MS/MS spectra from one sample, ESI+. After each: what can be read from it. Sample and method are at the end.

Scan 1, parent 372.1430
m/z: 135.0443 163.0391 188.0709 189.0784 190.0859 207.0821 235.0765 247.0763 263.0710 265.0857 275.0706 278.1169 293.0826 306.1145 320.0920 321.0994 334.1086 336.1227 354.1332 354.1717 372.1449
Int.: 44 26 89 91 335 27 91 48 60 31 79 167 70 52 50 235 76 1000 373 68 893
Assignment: Neutral losses: H2O to 354.1332, 2 H2O to 336.1227. Tentative formulas, best first: C20H22NO6+ (score 0.79, explains 84%). If right, neutral C20H21NO6, [M+H]+.

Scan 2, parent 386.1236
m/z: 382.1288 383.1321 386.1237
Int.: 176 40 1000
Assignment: Composition C20H20NO7+; not identified further. A better scan would help confirm this.

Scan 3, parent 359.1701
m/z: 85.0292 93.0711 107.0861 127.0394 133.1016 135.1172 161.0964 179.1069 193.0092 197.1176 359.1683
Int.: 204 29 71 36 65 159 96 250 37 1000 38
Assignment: Neutral losses: C6H10O5 to 197.1176, C6H12O6 to 179.1069. Tentatively CC1(C)CC(OC2OC(CO)C(O)C(O)C2O)CC2(C)OC(=O)C=C12 or a related isomer (C17H26O8, [M+H]+). Class: Organooxygen compounds.
Chance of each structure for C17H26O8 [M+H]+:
62% CC1(C)CC(OC2OC(CO)C(O)C(O)C2O)CC2(C)OC(=O)C=C12
38% something else

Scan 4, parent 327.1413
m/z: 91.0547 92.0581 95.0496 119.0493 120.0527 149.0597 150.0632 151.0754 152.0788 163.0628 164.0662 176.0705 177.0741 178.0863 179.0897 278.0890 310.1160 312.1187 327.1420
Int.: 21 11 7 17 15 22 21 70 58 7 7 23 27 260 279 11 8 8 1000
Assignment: Ion formula probably C19H20NO4+. The selected precursor is its M+1 isotope peak.

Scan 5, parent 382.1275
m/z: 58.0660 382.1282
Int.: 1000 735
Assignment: [M]+ of C21H20NO6; best candidate, uncertain: Bicuculline (methobromide), C[N+]1(C)CCc2cc3c(cc2C1C1OC(=O)c2c1ccc1c2OCO1)OCO3.
Chance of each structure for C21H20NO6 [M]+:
65% Bicuculline (methobromide), C[N+]1(C)CCc2cc3c(cc2C1C1OC(=O)c2c1ccc1c2OCO1)OCO3
35% something else

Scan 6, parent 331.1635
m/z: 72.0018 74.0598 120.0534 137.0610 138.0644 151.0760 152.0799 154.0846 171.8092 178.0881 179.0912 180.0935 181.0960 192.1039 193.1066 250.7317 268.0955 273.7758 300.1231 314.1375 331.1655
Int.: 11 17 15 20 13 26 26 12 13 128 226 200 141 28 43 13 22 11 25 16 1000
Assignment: Neutral losses: CH5N to 300.1231. By mass alone: 151.0760 C9H11O2+, 74.0598 C3H8NO+.

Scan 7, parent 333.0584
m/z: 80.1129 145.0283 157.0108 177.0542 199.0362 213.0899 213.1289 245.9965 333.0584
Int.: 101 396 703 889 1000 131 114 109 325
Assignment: [M+Na]+ of C14H14O8, probably feruloyl malate, COc1cc(C=CC(=O)OC(CC(=O)O)C(=O)O)ccc1O. Class: Cinnamic acids and derivatives.
Chance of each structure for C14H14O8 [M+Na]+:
82% feruloyl malate, COc1cc(C=CC(=O)OC(CC(=O)O)C(=O)O)ccc1O
18% something else

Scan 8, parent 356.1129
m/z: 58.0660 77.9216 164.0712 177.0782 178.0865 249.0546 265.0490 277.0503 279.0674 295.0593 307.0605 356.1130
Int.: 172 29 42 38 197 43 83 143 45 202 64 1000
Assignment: Neutral losses: C3H9NO2 to 265.0490. Ion C19H18NO6+, likely [M+H]+ of C19H17NO6; structure open.
Chance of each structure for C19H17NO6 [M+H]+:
48% CN1CCc2cc(O)c(O)cc2C1C1OC(=O)c2c1ccc1c2OCO1
52% something else

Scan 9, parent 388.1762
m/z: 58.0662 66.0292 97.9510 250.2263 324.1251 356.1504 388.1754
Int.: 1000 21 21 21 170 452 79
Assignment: Neutral losses: CH4O to 356.1504. Ion formula probably C21H26NO6+.

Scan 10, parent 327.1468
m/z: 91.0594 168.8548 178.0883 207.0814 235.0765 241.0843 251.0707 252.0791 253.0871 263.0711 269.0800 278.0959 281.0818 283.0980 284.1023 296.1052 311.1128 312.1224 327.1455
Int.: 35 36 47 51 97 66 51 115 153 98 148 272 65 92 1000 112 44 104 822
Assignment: Likely metal adduct ion.

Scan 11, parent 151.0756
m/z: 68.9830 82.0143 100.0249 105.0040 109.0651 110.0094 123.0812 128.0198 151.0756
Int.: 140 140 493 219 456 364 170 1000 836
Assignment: Neutral losses: CO to 123.0812, C2H2O to 109.0651. Composition C9H11O2+; not identified further. Possibly formed in the source. Much of the strong signal is not assigned to this ion.

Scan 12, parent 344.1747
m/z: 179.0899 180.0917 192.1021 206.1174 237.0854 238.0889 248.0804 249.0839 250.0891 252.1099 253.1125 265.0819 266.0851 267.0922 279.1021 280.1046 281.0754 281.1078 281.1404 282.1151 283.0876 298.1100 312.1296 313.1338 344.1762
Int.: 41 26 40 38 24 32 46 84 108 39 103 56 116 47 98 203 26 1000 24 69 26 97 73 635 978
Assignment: Neutral losses: CH5N to 313.1338, C3H9NO2 to 253.1125.

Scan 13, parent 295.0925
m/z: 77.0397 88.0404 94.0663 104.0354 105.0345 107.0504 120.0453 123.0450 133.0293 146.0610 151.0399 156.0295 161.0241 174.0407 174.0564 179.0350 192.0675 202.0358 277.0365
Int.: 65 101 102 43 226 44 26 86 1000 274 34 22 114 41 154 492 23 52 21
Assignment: Ion formula probably C13H15N2O6+.

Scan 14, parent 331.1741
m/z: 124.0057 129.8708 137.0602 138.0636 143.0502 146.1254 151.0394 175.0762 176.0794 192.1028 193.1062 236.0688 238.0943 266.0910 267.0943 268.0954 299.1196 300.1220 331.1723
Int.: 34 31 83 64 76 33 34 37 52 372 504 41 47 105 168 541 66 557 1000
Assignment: Ion formula probably C19H24NO4+. The selected precursor is its M+1 isotope peak.

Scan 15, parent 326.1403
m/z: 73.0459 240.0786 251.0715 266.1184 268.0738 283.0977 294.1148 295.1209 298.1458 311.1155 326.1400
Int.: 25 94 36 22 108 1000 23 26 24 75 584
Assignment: Ion formula probably C19H20NO4+. A better scan would help confirm this.
